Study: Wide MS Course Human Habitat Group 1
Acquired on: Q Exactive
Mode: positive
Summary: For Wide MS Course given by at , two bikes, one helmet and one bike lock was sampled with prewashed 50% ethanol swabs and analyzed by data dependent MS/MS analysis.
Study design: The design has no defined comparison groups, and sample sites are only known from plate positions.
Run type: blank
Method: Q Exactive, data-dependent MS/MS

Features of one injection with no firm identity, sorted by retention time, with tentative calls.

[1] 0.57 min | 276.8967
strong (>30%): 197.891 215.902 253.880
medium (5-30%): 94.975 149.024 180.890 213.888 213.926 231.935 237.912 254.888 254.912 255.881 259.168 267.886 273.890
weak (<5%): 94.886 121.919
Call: Likely inorganic or metal-containing ion.

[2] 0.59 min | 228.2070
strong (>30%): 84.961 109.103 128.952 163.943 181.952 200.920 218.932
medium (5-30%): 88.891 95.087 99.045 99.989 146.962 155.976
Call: Ion formula probably C12H26N3O+. This ion alone may not settle the call.

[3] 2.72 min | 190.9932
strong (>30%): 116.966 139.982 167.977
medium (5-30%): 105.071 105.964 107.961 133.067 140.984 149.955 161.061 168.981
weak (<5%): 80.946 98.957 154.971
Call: Likely inorganic or metal-containing ion.

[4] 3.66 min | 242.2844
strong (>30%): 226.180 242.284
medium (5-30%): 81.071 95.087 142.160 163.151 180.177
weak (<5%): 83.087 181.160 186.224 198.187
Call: Ion formula probably C16H36N+. This spectrum alone may not be enough to confirm it. Some main peaks are unassigned, so the spectrum may be mixed.

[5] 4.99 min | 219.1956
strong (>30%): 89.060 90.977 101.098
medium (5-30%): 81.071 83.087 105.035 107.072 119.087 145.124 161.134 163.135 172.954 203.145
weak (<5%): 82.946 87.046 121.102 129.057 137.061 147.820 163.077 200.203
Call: Composition C12H27O3+; not identified further. This ion alone may not settle the call.

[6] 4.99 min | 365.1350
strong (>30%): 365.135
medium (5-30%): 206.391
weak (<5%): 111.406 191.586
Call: Ion formula probably C20H22NaO5+. This ion alone may not settle the call.

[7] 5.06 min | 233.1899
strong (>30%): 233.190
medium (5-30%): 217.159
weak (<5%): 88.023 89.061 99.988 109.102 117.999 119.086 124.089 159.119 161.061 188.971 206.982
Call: Ion C16H25O+, likely [M+H]+ of C16H24O; structure open. A better scan would help confirm this.
Chance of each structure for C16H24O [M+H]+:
1-(3,5-ditert-butylphenyl)ethanone, CC(=O)c1cc(C(C)(C)C)cc(C(C)(C)C)c1: 9%
p-Octylacetophenone, CCCCCCCCc1ccc(C(C)=O)cc1: 3%
none of these: 88%
Peak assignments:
m/z 233.190 C16H25O+ (precursor)
m/z 217.159 C15H21O+
m/z 119.086 C9H11+
m/z 109.102 C8H13+

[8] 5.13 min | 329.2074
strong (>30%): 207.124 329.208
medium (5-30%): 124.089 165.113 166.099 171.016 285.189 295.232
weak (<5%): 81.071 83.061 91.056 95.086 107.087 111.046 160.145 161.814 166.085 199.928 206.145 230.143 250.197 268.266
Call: Ion formula probably C19H30NaO3+. This ion alone may not settle the call.

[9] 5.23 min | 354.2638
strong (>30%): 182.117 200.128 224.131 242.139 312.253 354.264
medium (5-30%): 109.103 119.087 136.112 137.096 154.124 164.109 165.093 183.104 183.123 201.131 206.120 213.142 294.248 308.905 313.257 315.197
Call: Ion formula probably C20H36NO4+. This ion alone may not settle the call.
Peak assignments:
m/z 354.264 C20H36NO4+ (precursor)
m/z 312.253 C18H34NO3+
m/z 242.139 C12H20NO4+
m/z 200.128 C10H18NO3+
m/z 183.104 C13H13N+•
m/z 182.117 C10H16NO2+
m/z 137.096 C9H13O+
m/z 136.112 C9H14N+

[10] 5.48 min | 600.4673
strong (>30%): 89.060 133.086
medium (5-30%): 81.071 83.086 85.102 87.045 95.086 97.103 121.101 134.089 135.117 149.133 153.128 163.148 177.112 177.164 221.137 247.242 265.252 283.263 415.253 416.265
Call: [M+NH4]+ of C30H62O10; probably Polidocanol, CCCCCCCCCCCCOCCOCCOCCOCCOCCOCCOCCOCCOCCO or a near isomer. Class: Organooxygen compounds.
Chance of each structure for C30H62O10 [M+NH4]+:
Polidocanol, CCCCCCCCCCCCOCCOCCOCCOCCOCCOCCOCCOCCOCCO: 78%
none of these: 22%
Peak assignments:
m/z 415.253 C18H39O10+
m/z 283.263 C18H35O2+
m/z 265.252 C18H33O+
m/z 247.242 C18H31+
m/z 177.164 C13H21+
m/z 177.112 C8H17O4+
m/z 163.148 C12H19+
m/z 153.128 C10H17O+
m/z 149.133 C11H17+
m/z 135.117 C10H15+
m/z 133.086 C6H13O3+
m/z 121.101 C9H13+
m/z 95.086 C7H11+
m/z 89.060 C4H9O2+
m/z 87.045 C4H7O2+
m/z 85.102 C6H13+
m/z 83.086 C6H11+

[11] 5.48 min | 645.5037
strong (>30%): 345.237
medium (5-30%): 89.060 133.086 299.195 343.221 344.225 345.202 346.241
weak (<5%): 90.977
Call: By mass alone: 133.086 C6H13O3+, 89.060 C4H9O2+.

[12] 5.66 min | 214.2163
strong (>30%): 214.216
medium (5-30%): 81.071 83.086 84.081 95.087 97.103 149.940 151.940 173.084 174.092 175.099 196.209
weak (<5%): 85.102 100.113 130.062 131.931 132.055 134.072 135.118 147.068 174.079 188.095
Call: Composition C13H28NO+; not identified further.

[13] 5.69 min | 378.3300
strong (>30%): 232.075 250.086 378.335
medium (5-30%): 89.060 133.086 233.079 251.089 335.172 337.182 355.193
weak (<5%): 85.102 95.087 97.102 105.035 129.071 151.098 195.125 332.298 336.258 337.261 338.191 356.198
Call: Ion formula probably C21H45O5+. What was isolated is the M+1 isotope of that ion.

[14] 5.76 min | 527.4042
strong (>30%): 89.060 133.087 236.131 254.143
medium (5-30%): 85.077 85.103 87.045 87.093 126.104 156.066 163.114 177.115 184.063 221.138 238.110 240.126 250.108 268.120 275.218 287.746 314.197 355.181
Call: Ion formula probably C29H55N2O6+.
Peak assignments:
m/z 314.197 C16H28NO5+
m/z 250.108 C13H16NO4+
m/z 240.126 C15H16N2O+•
m/z 236.131 C16H16N2+•
m/z 184.063 C11H8N2O+•
m/z 156.066 C7H10NO3+
m/z 87.093 C4H11N2+
m/z 87.045 C4H7O2+
m/z 85.077 C4H9N2+

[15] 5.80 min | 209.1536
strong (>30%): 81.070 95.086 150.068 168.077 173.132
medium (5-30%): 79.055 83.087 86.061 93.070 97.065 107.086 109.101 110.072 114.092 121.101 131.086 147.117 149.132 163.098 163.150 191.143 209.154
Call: Composition C13H21O2+; not identified further.
Peak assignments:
m/z 209.154 C13H21O2+ (precursor)
m/z 191.143 C13H19O+
m/z 173.132 C13H17+
m/z 149.132 C11H17+
m/z 147.117 C11H15+
m/z 131.086 C10H11+
m/z 121.101 C9H13+
m/z 109.101 C8H13+
m/z 107.086 C8H11+
m/z 97.065 C6H9O+
m/z 95.086 C7H11+
m/z 93.070 C7H9+
m/z 81.070 C6H9+
m/z 79.055 C6H7+

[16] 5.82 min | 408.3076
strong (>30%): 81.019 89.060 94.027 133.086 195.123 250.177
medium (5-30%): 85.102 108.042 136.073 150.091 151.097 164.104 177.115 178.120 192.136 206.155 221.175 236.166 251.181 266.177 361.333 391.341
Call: Ion formula probably C22H43NNaO4+.
Peak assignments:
m/z 250.177 C13H25NNaO2+
m/z 221.175 C11H25O4+
m/z 206.155 C13H20NO+
m/z 192.136 C10H19NNaO+
m/z 178.120 C9H17NNaO+
m/z 164.104 C8H15NNaO+
m/z 151.097 C6H15O4+
m/z 150.091 C9H12NO+
m/z 136.073 C6H11NNaO+
m/z 108.042 C4H7NNaO+
m/z 94.027 C3H5NNaO+
m/z 85.102 C6H13+
m/z 81.019 CH5O4+

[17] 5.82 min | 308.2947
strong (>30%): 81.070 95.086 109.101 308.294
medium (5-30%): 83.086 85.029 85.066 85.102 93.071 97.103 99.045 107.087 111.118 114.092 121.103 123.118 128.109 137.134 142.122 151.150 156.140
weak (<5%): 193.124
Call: Ion formula probably C20H38NO+. This spectrum alone may not be enough to confirm it.
Peak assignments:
m/z 308.294 C20H38NO+ (precursor)
m/z 142.122 C8H16NO+
m/z 114.092 C6H12NO+
m/z 109.101 C8H13+
m/z 95.086 C7H11+
m/z 85.102 C6H13+
m/z 83.086 C6H11+
m/z 81.070 C6H9+

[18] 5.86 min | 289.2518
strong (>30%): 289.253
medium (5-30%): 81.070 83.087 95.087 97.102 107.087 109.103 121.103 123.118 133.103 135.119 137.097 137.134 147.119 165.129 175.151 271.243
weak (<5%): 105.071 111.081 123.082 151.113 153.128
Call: Neutral losses: H2O to 271.243. By mass alone: 153.128 C10H17O+, 111.081 C7H11O+, 97.102 C7H13+, 81.070 C6H9+.

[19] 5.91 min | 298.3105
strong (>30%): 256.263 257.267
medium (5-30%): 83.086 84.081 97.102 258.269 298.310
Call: Ion C19H40NO+, likely [M+H]+ of C19H39NO; structure open.
Peak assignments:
m/z 298.310 C19H40NO+ (precursor)
m/z 256.263 C16H34NO+
m/z 97.102 C7H13+
m/z 84.081 C5H10N+
m/z 83.086 C6H11+

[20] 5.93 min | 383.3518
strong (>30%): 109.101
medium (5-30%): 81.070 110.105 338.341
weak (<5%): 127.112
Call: Ion C24H47O3+, likely [M+H]+ of C24H46O3; structure open.
Peak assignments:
m/z 127.112 C8H15O+
m/z 109.101 C8H13+
m/z 81.070 C6H9+

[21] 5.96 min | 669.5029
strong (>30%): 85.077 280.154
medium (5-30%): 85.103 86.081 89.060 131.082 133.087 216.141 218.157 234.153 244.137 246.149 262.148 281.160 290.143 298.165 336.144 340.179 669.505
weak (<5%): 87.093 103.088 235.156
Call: By mass alone: 131.082 C5H11N2O2+, 89.060 C4H9O2+, 85.077 C4H9N2+.

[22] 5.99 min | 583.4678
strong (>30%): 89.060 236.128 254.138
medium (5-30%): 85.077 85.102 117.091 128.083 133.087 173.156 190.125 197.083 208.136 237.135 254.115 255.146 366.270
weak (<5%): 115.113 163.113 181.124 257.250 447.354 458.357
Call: By mass alone: 117.091 C6H13O2+, 89.060 C4H9O2+, 85.102 C6H13+.
